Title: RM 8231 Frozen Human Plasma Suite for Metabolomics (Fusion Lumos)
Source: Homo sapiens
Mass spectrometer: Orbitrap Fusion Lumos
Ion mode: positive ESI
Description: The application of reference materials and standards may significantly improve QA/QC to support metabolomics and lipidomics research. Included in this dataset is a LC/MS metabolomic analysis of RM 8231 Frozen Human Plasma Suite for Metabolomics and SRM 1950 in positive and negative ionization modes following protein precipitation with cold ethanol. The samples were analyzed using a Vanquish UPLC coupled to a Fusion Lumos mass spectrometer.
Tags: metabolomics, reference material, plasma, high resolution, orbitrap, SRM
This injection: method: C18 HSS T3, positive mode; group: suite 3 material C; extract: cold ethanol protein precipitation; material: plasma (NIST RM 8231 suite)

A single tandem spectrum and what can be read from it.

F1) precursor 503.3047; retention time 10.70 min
strong (>30%): 89.0592 [C4H9O2+ (*CCOCCO)] 133.0853 [C6H13O3+ (*CCOCCOCCO)] 167.0548 [C5H11O6+] 299.0604
medium (5-30%): 73.0464 87.0436 [C4H7O2+] 91.0569 149.0442 [C5H9O5+] 177.1113 [C8H17O4+ (*CCOCCOCCOCCO)] 239.0938 281.0506 283.0288 300.0610 344.9753 359.0269 415.0343
weak (<5%): 168.0553 345.9752
Likely undecaethylene glycol, OCCOCCOCCOCCOCCOCCOCCOCCOCCOCCOCCO (C22H46O12, [M+H]+).
Candidates for C22H46O12 [M+H]+, with the chance of each: undecaethylene glycol, OCCOCCOCCOCCOCCOCCOCCOCCOCCOCCOCCO: 84%; none of these: 16%
